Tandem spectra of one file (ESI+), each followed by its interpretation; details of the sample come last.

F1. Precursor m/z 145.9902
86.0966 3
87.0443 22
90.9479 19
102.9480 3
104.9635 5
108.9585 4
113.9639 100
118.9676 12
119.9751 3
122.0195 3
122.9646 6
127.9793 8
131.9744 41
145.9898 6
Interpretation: Reads as inorganic or metal-containing ion. Confidence 0.80. It comes off at 0.3 min.

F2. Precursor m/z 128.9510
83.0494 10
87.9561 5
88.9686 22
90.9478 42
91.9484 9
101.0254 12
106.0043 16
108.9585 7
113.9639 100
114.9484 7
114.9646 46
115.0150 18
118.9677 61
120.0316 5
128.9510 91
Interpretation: Reads as inorganic or metal-containing ion. Confidence 0.65. It comes off at 0.3 min.

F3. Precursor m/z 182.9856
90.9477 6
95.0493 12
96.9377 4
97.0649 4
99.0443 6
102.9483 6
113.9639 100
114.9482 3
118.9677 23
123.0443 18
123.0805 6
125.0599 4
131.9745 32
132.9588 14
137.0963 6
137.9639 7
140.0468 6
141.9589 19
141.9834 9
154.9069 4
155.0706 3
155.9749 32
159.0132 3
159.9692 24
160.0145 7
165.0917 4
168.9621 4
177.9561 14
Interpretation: Reads as inorganic or metal-containing ion. Confidence 0.65. It comes off at 0.3 min.

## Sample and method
MS platform: Q Exactive
Run type: blank
Data set: Homechem LCMS data
MassIVE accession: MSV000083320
